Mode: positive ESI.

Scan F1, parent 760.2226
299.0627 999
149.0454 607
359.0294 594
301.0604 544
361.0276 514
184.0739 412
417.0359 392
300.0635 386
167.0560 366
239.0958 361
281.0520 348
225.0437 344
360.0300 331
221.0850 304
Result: Fragments with one fitting formula: 149.0454 C5H9O5+. tR 23.0 min.

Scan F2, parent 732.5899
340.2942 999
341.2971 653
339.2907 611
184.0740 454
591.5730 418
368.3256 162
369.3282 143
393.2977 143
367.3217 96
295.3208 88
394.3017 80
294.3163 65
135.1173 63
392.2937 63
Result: Tentative composition C41H83NO7P+. Class: Glycerophospholipids. tR 23.2 min.
Assigned peaks: 591.5730 C39H75O3+; 392.2937 C20H43NO4P+; 367.3217 C23H43O3+; 339.2907 C21H39O3+; 294.3163 C20H40N+; 184.0740 C5H15NO4P+; 135.1173 C10H15+

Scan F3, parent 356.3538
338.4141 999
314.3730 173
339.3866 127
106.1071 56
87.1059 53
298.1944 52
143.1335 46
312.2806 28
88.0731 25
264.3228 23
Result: The ion is C22H46NO2+. This scan alone may not settle the call. Some main peaks are unassigned, so the spectrum may be mixed. tR 22.8 min.

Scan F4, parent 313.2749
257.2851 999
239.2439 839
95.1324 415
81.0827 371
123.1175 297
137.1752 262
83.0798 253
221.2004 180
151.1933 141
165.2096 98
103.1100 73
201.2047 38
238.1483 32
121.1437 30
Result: Tentative composition C19H37O3+. Some main peaks are unassigned, so the spectrum may be mixed. tR 22.7 min.

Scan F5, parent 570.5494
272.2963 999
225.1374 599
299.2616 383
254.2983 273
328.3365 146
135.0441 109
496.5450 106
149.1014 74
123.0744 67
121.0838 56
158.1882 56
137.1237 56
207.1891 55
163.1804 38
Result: Tentative composition C35H72NO4+. This scan alone may not settle the call. tR 22.8 min.

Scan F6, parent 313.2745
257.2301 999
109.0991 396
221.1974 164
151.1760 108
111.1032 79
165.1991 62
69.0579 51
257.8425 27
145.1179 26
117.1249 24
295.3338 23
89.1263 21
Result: Tentative composition C19H37O3+. This scan alone may not settle the call. Some main peaks are unassigned, so the spectrum may be mixed. tR 23.4 min.

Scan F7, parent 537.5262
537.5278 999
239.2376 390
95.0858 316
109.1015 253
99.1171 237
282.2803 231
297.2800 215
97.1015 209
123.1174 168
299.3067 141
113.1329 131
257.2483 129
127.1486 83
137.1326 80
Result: Candidate ion formulas, none certain: C35H69O3+, score 0.81. If right, neutral C35H68O3, [M+H]+. If C35H69O3+: peaks explained: 297.2800 C19H37O2+, 257.2483 C16H33O2+, 239.2376 C16H31O+, 137.1326 C10H17+, 127.1486 C9H19+, 123.1174 C9H15+, 113.1329 C8H17+, 109.1015 C8H13+, 99.1171 C7H15+, 97.1015 C7H13+, 95.0858 C7H11+. tR 22.7 min.

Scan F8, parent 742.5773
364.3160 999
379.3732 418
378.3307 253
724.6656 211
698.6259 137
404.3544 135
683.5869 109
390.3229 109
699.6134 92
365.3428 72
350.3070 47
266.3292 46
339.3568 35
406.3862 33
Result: Tentative composition C42H81NO7P+. tR 22.8 min.

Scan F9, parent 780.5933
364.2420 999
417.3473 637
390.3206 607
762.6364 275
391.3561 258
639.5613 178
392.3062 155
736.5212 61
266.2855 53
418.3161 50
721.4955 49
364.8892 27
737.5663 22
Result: Tentative composition C45H83NO7P+. tR 22.7 min.

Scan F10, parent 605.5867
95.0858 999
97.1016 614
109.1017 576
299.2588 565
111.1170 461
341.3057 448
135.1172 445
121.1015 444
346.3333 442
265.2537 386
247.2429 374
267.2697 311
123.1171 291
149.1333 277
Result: Reads as inorganic or metal-containing ion. This scan alone may not settle the call. tR 22.8 min.

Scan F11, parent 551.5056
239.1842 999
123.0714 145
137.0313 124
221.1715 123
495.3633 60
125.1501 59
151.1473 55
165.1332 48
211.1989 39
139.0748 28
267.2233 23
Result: The ion is C35H67O4+. This scan alone may not settle the call. Some main peaks are unassigned, so the spectrum may be mixed. tR 23.3 min.

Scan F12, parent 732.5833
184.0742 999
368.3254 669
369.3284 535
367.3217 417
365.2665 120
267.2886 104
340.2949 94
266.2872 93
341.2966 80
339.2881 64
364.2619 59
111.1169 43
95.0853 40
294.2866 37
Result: Tentative composition C41H81NO7P+. What was isolated is the M+2 isotope of that ion. tR 23.1 min.

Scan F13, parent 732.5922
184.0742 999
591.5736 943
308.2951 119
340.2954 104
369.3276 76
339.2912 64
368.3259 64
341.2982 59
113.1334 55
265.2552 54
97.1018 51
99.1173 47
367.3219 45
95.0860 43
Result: Tentative composition C41H83NO7P+. Class: Glycerophospholipids. tR 23.4 min.
Assigned peaks: 591.5736 C39H75O3+; 367.3219 C23H43O3+; 339.2912 C21H39O3+; 308.2951 C20H38NO+; 184.0742 C5H15NO4P+; 113.1334 C8H17+; 99.1173 C7H15+; 97.1018 C7H13+; 95.0860 C7H11+

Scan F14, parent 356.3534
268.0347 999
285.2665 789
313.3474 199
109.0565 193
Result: The ion is C22H46NO2+. Some main peaks are unassigned, so the spectrum may be mixed. tR 23.4 min.

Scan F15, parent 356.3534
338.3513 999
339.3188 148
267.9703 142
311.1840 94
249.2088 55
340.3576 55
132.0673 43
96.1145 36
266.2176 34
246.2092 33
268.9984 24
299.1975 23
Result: The ion is C22H46NO2+. Some main peaks are unassigned, so the spectrum may be mixed. tR 23.5 min.

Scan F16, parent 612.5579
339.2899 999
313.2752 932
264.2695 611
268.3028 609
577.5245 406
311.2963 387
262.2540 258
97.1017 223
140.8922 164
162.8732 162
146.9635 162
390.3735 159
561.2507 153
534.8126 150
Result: The ion is C37H74NO5+. This scan alone may not settle the call. tR 23.4 min.
Assigned peaks: 339.2899 C21H39O3+; 313.2752 C19H37O3+; 311.2963 C20H39O2+; 264.2695 C18H34N+; 262.2540 C18H32N+; 97.1017 C7H13+

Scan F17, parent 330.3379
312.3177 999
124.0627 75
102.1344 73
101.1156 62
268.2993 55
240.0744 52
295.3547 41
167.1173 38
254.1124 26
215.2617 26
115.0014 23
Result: Tentative composition C20H44NO2+. Some main peaks are unassigned, so the spectrum may be mixed. tR 23.3 min.

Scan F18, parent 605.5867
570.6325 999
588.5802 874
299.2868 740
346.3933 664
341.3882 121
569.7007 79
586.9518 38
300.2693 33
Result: Reads as inorganic or metal-containing ion. tR 22.8 min.

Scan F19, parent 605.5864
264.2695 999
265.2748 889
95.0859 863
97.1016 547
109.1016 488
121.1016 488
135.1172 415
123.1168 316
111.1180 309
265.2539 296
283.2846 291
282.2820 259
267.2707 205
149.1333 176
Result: Fragments with one fitting formula: 149.1333 C11H17+, 135.1172 C10H15+, 123.1168 C9H15+, 121.1016 C9H13+, 109.1016 C8H13+, 97.1016 C7H13+, 95.0859 C7H11+. tR 23.0 min.

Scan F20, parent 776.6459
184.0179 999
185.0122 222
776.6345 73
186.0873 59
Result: Tentative composition C44H89NO7P+. What was isolated is the M+2 isotope of that ion. tR 23.1 min.

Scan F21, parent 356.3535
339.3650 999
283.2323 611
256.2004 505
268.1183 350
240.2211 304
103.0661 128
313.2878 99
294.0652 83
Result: The ion is C22H46NO2+. tR 22.6 min.

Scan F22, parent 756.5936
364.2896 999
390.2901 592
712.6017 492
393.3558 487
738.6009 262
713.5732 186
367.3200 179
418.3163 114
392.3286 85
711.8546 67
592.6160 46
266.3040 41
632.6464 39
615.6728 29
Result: Tentative composition C43H83NO7P+. Class: Glycerophospholipids. This scan alone may not settle the call. tR 23.3 min.
Assigned peaks: 712.6017 C42H83NO5P+

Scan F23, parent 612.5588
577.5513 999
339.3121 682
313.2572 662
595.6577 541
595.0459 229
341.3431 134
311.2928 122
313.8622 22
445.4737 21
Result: Tentative composition C37H74NO5+. Some main peaks are unassigned, so the spectrum may be mixed. tR 23.5 min.

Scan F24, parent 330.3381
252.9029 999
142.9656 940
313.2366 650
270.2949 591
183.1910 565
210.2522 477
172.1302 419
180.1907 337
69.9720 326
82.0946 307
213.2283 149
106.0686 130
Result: Tentative composition C20H44NO2+. Some main peaks are unassigned, so the spectrum may be mixed. tR 22.8 min.

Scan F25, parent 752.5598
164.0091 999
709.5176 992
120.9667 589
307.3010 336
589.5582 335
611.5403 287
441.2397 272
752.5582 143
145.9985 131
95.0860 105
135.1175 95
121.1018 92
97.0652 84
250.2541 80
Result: Ion C41H80NNaO7P+, likely [M+Na]+ of C41H80NO7P; structure open. This scan alone may not settle the call. tR 23.2 min.
Assigned peaks: 752.5582 C41H80NNaO7P+ precursor; 709.5176 C39H75NaO7P+; 611.5403 C39H72NaO3+; 589.5582 C39H73O3+; 441.2397 C21H39NaO6P+; 307.3010 C21H39O+; 250.2541 C17H32N+; 164.0091 C2H8NNaO4P+; 145.9985 C2H6NNaO3P+; 135.1175 C10H15+; 121.1018 C9H13+; 97.0652 C6H9O+; 95.0860 C7H11+

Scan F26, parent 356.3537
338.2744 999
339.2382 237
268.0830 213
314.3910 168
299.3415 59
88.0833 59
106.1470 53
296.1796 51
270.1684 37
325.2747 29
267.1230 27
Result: Tentative composition C22H46NO2+. Some main peaks are unassigned, so the spectrum may be mixed. tR 23.2 min.

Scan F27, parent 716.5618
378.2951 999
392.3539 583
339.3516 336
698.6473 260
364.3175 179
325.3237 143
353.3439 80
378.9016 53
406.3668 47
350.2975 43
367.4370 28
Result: The ion is C40H79NO7P+. This scan alone may not settle the call. tR 22.7 min.

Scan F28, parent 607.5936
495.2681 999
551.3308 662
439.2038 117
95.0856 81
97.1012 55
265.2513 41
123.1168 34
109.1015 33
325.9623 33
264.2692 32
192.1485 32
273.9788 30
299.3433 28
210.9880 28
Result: Fragments with one fitting formula: 97.1012 C7H13+, 95.0856 C7H11+. tR 22.9 min.

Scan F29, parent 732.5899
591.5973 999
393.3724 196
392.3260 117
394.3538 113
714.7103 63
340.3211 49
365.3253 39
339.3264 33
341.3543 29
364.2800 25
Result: Ion C41H83NO7P+, likely [M+H]+ of C41H82NO7P; structure open. Class: Glycerophospholipids. This scan alone may not settle the call. tR 23.2 min.
Assigned peaks: 340.3211 C21H42NO2+

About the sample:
Organism: Homo sapiens
MS platform: LTQ Orbitrap Velos
Preparation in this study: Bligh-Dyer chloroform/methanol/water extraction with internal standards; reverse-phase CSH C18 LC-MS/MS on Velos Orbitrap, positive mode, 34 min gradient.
Time: 48 h
Strain: HEK293T
Material: cells
Project: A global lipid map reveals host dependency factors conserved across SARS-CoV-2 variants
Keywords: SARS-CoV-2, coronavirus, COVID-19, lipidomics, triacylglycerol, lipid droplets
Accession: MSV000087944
